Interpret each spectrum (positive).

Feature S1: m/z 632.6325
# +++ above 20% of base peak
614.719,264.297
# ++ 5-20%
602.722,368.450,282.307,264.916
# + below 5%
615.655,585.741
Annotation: Composition C42H82NO2+; not identified further. This scan alone may not settle the call. Some main peaks are unassigned, so the spectrum may be mixed. RT 3744 s.

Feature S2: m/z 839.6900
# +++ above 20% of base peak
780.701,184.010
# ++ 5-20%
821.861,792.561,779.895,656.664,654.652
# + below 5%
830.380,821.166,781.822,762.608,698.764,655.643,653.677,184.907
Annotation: Ion formula probably C47H95N2NaO6P+. What was isolated is the M+2 isotope of that ion. RT 3819 s.

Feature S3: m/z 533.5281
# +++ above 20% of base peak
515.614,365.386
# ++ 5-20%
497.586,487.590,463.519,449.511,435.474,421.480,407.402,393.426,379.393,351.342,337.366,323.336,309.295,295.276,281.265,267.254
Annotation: Ion formula probably C36H69O2+. Some main peaks are unassigned, so the spectrum may be mixed. RT 3754 s.

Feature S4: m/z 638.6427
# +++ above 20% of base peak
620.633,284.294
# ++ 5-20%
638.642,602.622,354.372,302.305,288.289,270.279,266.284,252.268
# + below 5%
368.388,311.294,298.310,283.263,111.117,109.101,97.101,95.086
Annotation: Tentatively the lipid Cer 41:0;O2 (C41H83NO3, [M+H]+). (p = 0.54). RT 3942 s.
Annotated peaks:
- 252.268 C17H34N+
- 266.284 C18H36N+
- 270.279 C17H36NO+
- 284.294 C18H38NO+
- 288.289 C17H38NO2+
- 302.305 C18H40NO2+
- 354.372 C23H48NO+
- 368.388 C24H50NO+
- 602.622 C41H80NO+ (2 H2O lost)
- 620.633 C41H82NO2+ (H2O lost)
- 638.642 precursor

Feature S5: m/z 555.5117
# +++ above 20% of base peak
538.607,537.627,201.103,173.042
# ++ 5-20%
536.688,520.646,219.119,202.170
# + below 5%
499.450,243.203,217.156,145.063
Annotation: Formula candidates: C33H67N2O4+, score 0.08. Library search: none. RT 3816 s.

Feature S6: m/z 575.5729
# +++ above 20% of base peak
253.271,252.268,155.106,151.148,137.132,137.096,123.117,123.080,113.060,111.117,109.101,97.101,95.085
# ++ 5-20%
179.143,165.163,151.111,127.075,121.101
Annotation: Ion formula probably C39H75O2+. (p = 0.56). RT 3865 s.
Annotated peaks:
- 95.085 C7H11+
- 97.101 C7H13+
- 109.101 C8H13+
- 111.117 C8H15+
- 113.060 C6H9O2+
- 121.101 C9H13+
- 123.080 C8H11O+
- 123.117 C9H15+
- 127.075 C7H11O2+
- 137.096 C9H13O+
- 137.132 C10H17+
- 151.111 C10H15O+
- 151.148 C11H19+
- 155.106 C9H15O2+
- 165.163 C12H21+
- 179.143 C12H19O+

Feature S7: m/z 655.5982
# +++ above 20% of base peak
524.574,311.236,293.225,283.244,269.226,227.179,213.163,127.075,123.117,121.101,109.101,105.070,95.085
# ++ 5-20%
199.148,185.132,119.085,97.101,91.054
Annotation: Ion formula probably C42H80NaO3+. This ion alone may not settle the call. (p = 0.73). RT 3839 s.
Annotated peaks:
- 91.054 C7H7+
- 95.085 C7H11+
- 97.101 C7H13+
- 105.070 C8H9+
- 109.101 C8H13+
- 119.085 C9H11+
- 121.101 C9H13+
- 123.117 C9H15+
- 127.075 C7H11O2+
- 185.132 C14H17+
- 199.148 C15H19+
- 213.163 C16H21+
- 227.179 C17H23+
- 269.226 C20H29+

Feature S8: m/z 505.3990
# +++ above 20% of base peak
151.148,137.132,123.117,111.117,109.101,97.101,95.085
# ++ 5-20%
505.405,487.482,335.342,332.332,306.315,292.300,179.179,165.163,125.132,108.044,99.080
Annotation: Formula candidates: C30H53N2O4+, score 0.54. If right, neutral C30H52N2O4, [M+H]+. Under C30H53N2O4+: assigned ions: 335.342 C22H43N2+, 332.332 C23H42N+, 306.315 C21H40N+, 292.300 C20H38N+, 179.179 C13H23+, 165.163 C12H21+, 151.148 C11H19+, 137.132 C10H17+, 125.132 C9H17+, 123.117 C9H15+, 111.117 C8H15+, 109.101 C8H13+, 108.044 C6H6NO+, 99.080 C6H11O+, 97.101 C7H13+, 95.085 C7H11+. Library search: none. RT 3900 s.

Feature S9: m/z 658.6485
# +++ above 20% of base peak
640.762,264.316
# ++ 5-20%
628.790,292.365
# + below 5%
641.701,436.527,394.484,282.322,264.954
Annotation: Composition C44H84NO2+; not identified further. This scan alone may not settle the call. Some main peaks are unassigned, so the spectrum may be mixed. RT 3949 s.

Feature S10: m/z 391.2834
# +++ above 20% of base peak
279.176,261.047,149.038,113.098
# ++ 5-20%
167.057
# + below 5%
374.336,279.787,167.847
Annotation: Ion formula probably C24H39O4+. This scan alone may not settle the call. Some main peaks are unassigned, so the spectrum may be mixed. RT 3958 s.

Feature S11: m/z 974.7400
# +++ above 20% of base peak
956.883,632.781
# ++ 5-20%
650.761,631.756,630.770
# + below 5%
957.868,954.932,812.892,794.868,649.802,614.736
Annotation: Ion formula probably C54H102NO13+. What was isolated is the M+2 isotope of that ion. RT 3656 s.

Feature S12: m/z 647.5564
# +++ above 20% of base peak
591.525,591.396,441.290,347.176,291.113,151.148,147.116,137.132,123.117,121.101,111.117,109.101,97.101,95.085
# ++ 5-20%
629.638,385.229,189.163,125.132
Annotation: Ion formula probably C39H76NaO5+. RT 3939 s.
Annotated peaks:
- 95.085 C7H11+
- 97.101 C7H13+
- 109.101 C8H13+
- 111.117 C8H15+
- 121.101 C9H13+
- 123.117 C9H15+
- 125.132 C9H17+
- 137.132 C10H17+
- 147.116 C11H15+
- 151.148 C11H19+
- 189.163 C14H21+

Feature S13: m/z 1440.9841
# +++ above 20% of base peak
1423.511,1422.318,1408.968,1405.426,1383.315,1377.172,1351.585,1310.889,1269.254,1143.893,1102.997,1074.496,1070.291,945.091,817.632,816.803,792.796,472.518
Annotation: Ion formula probably C79H144NO17P2+. Some main peaks are unassigned, so the spectrum may be mixed. RT 3894 s.

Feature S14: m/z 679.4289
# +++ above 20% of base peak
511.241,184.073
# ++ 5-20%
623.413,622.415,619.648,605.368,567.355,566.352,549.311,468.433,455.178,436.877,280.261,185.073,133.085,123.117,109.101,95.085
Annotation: By mass alone: 123.117 C9H15+, 109.101 C8H13+, 95.085 C7H11+. No formula scored well. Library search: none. RT 3790 s.

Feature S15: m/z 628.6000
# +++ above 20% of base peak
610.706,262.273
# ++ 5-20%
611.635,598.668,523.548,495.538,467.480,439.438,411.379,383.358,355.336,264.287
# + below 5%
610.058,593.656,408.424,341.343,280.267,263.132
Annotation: Composition C42H78NO2+; not identified further. This scan alone may not settle the call. Some main peaks are unassigned, so the spectrum may be mixed. RT 3799 s.

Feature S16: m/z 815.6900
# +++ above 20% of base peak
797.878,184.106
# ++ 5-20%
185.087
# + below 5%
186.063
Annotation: Ion formula probably C47H94N2O6P+. What was isolated is the M+2 isotope of that ion. RT 3756 s.

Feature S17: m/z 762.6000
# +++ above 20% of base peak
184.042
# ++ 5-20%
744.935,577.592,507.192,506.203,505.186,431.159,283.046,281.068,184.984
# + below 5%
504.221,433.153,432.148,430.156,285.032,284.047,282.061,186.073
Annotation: Ion formula probably C42H85NO8P+. (p = 0.58). RT 3808 s.
Annotated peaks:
- 184.984 C3H6O7P+
- 577.592 C39H77O2+ (C3H8NO6P lost)

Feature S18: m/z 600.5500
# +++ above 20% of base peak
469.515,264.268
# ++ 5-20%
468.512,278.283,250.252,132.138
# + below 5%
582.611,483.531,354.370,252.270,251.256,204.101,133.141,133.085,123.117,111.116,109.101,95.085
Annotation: Mass differences fit C5H8O4 to 468.512. By mass alone: 132.138 C7H18NO+. No formula scored well. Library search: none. RT 3777 s.

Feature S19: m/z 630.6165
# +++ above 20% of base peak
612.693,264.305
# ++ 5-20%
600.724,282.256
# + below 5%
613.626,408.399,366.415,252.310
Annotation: Composition C42H80NO2+; not identified further. This scan alone may not settle the call. Some main peaks are unassigned, so the spectrum may be mixed. RT 3719 s.

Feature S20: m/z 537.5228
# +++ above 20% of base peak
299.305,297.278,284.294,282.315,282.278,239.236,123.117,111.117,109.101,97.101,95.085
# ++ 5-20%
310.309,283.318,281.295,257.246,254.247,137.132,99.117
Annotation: By mass alone: 137.132 C10H17+, 123.117 C9H15+, 111.117 C8H15+, 109.101 C8H13+, 99.117 C7H15+, 97.101 C7H13+, 95.085 C7H11+. No formula scored well. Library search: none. RT 3830 s.

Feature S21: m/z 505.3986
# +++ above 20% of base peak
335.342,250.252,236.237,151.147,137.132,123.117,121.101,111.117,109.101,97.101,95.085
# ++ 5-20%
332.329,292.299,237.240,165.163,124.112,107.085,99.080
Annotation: By mass alone: 165.163 C12H21+, 151.147 C11H19+, 137.132 C10H17+, 124.112 C8H14N+, 123.117 C9H15+, 121.101 C9H13+, 111.117 C8H15+, 109.101 C8H13+, 107.085 C8H11+, 97.101 C7H13+, 95.085 C7H11+. Formula candidates: C30H53N2O4+, score 0.45. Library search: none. RT 3970 s.

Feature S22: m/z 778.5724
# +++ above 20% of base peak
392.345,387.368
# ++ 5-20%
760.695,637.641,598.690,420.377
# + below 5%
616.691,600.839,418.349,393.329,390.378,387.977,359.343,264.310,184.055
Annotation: Composition C45H81NO7P+; not identified further. This scan alone may not settle the call. (p = 0.98). RT 3649 s.

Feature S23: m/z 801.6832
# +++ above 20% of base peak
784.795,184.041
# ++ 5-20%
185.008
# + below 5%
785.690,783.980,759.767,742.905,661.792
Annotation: Ion formula probably C46H94N2O6P+. This scan alone may not settle the call. RT 3847 s.

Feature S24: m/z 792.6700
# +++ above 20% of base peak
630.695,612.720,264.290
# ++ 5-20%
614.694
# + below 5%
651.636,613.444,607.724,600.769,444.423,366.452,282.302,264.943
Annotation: Composition C48H90NO7+; not identified further. This scan alone may not settle the call. Some main peaks are unassigned, so the spectrum may be mixed. RT 3716 s.

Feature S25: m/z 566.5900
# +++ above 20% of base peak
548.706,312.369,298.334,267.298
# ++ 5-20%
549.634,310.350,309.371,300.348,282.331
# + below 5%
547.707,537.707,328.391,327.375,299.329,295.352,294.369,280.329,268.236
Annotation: Composition C37H76NO2+; not identified further. This scan alone may not settle the call. Some main peaks are unassigned, so the spectrum may be mixed. RT 3794 s.

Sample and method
Organism or sample type: Homo sapiens
Mass spectrometer: LTQ Orbitrap Velos
Material: primary lung fibroblasts
Time: 24 h
Treatment: icMERS-CoV infection
Method: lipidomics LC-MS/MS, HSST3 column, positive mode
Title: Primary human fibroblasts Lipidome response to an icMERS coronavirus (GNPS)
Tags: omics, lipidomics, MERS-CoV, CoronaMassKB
